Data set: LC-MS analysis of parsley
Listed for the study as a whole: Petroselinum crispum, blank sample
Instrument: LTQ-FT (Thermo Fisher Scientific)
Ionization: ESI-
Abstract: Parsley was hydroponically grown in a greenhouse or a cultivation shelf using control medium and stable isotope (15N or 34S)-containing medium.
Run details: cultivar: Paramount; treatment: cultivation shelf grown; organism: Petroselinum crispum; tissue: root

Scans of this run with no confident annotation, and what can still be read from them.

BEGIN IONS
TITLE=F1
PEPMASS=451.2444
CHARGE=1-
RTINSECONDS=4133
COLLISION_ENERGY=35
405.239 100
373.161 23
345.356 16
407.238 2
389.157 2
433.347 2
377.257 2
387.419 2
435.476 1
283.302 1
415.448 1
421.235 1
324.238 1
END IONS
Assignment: Tentative formulas, best first: C23H35N2O7- (score 0.44, explains 39%). Precursor loses CH2O2 to 405.239.

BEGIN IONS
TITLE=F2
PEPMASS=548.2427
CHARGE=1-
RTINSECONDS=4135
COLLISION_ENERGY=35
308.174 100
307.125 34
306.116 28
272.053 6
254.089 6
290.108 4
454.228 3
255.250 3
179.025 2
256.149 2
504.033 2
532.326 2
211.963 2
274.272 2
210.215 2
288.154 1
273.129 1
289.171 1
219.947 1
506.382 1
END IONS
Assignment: Tentative formulas, best first: C27H38N3O7S- (score 0.13, explains 80%).

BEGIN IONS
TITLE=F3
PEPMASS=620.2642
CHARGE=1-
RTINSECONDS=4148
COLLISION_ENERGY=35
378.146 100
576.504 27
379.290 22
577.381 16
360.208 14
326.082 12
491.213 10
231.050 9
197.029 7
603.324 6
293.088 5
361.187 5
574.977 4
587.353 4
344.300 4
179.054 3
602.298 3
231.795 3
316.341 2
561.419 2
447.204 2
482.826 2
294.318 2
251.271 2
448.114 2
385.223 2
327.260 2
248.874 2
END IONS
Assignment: Tentative formulas, best first: C30H42N3O9S- (score 0.22, explains 60%).

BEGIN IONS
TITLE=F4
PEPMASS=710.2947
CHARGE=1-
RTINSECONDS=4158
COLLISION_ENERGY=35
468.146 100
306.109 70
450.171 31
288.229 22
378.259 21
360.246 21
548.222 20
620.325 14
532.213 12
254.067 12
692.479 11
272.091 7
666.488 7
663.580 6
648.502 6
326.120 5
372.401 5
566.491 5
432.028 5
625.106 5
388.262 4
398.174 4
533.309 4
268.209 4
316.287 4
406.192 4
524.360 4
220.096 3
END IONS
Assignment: Not annotated.

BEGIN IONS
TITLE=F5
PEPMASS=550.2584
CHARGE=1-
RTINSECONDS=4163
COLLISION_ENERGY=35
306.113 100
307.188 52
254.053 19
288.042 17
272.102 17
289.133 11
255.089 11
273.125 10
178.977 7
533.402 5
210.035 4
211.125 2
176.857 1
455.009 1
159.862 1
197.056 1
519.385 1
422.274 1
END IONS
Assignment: Tentative formulas, best first: C27H40N3O7S- (score 0.40, explains 88%).

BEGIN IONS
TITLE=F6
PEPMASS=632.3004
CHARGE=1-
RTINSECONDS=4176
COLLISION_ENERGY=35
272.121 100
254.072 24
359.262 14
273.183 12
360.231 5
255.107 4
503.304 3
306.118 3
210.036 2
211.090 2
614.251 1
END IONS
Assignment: Tentative formulas, best first: C32H46N3O8S- (score 0.08, explains 92%).

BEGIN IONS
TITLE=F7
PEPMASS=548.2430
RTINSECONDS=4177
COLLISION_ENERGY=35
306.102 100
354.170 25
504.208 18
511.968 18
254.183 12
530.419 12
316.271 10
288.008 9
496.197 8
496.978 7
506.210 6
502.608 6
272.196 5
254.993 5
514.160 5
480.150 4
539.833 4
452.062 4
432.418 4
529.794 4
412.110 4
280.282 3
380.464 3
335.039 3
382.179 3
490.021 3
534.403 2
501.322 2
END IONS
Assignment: Tentative formulas, best first: C27H38N3O7S- (score 0.11, explains 48%).

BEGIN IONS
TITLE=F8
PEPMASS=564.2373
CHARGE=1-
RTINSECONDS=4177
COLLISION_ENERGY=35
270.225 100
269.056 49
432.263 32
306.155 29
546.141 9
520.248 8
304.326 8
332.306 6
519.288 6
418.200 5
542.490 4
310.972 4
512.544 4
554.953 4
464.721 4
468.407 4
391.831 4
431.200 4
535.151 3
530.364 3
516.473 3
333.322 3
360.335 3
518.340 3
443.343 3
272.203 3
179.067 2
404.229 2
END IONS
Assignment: Unassigned. The spectrum may be mixed.
